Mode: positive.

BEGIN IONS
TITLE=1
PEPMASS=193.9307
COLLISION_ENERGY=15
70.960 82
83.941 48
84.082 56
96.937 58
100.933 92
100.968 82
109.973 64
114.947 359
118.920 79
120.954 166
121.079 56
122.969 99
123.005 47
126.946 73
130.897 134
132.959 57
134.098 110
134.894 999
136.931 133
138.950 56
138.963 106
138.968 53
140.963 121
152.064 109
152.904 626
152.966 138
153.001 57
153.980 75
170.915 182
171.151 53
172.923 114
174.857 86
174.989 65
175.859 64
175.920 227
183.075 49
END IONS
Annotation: Reads as inorganic or metal-containing ion. This scan alone may not settle the call. Confidence 0.78. Observed at 0.1 min.

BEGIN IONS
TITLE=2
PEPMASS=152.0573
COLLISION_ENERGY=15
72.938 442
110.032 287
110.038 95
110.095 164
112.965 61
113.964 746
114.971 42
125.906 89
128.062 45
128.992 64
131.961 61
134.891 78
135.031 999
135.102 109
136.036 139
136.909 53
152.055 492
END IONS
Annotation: Ion formula probably C5H6N5O+. The call may need more than this one scan. Much of the strong signal is not assigned to this ion. Observed at 0.3 min.

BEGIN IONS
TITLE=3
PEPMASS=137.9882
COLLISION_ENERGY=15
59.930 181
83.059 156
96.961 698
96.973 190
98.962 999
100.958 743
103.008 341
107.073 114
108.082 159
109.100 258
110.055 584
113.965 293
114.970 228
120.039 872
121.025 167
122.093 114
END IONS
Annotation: Reads as inorganic or metal-containing ion. This scan alone may not settle the call. Confidence 0.78. The spectrum may be mixed. Observed at 0.3 min.

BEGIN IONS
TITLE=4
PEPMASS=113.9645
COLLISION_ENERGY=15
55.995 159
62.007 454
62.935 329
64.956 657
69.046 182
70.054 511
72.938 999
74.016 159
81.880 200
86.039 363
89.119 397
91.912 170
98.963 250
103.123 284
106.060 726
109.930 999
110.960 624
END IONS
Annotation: No formula scored well. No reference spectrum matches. Observed at 0.3 min.

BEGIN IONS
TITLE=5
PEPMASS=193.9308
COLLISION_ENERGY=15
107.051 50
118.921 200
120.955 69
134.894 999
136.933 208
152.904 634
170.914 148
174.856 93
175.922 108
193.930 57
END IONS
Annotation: Reads as inorganic or metal-containing ion. Confidence 0.80. Observed at 0.4 min.

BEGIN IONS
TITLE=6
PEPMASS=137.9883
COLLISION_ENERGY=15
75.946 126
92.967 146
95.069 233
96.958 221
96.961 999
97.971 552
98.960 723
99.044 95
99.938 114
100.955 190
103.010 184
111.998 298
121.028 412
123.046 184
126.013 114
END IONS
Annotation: Reads as inorganic or metal-containing ion. This scan alone may not settle the call. Confidence 0.78. Observed at 0.4 min.

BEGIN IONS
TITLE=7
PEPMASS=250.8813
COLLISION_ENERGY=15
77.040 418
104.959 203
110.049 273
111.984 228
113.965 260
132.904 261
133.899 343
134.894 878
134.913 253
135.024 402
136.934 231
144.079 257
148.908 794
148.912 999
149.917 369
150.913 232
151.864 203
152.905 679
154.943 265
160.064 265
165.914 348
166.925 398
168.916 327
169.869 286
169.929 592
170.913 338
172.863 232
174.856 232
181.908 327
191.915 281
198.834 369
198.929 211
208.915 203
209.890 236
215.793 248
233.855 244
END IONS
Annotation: Precursor loses NH3 to 233.855, H3PO4 to 152.905. No formula scored well. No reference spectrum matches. Observed at 0.4 min.

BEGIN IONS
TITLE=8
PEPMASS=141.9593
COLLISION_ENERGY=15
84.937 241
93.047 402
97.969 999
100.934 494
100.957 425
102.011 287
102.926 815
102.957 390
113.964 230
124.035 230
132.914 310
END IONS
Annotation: Precursor loses CO to 113.964, CO2 to 97.969. No formula scored well. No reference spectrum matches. Observed at 0.5 min.

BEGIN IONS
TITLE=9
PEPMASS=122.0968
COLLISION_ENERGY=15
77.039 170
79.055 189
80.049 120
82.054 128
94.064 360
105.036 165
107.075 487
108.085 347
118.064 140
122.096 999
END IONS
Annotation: Ion formula probably C8H12N+. The call may need more than this one scan. Observed at 0.5 min.

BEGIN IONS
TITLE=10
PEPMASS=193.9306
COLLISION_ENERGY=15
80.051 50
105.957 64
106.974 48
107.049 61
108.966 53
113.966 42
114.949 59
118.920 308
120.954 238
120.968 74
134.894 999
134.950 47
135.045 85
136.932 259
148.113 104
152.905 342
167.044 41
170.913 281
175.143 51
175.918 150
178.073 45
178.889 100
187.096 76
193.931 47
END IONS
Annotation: Reads as inorganic or metal-containing ion. This scan alone may not settle the call. Confidence 0.78. Observed at 0.5 min.

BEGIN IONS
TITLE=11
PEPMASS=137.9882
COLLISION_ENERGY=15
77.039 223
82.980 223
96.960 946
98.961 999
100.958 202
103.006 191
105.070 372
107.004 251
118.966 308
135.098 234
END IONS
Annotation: Reads as inorganic or metal-containing ion. This scan alone may not settle the call. Confidence 0.78. Observed at 0.6 min.

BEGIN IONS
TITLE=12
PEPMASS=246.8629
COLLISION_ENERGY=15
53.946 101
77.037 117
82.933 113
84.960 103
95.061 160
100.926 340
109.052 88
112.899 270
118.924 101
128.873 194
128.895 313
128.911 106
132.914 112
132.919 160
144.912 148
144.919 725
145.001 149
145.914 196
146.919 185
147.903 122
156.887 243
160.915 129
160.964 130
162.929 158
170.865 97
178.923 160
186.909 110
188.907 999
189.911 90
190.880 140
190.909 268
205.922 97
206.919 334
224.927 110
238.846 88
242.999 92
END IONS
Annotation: No formula scored well. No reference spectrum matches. Observed at 0.6 min.

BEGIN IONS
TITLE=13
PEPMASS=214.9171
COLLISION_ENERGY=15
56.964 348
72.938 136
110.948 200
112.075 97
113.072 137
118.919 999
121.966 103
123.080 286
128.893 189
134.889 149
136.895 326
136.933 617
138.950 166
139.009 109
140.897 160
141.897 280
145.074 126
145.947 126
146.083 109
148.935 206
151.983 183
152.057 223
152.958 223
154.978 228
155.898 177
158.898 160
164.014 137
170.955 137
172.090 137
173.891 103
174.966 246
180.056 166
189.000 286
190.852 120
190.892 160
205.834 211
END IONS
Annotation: No formula scored well. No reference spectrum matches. Observed at 0.6 min.

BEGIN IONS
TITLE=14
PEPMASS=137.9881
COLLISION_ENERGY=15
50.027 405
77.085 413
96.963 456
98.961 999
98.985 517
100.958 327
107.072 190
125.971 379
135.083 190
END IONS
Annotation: Reads as inorganic or metal-containing ion. This scan alone may not settle the call. Confidence 0.73. Observed at 0.7 min.

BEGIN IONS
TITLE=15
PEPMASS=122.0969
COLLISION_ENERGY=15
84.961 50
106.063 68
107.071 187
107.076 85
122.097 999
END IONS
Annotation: Ion formula probably C8H12N+. The call may need more than this one scan. Observed at 0.7 min.

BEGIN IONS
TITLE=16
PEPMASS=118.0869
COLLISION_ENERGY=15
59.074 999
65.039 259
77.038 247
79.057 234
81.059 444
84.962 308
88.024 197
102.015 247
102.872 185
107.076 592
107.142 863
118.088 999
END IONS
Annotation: No formula scored well. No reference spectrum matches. Observed at 0.7 min.

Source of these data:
MS platform: Waters SYNAPT G2-S
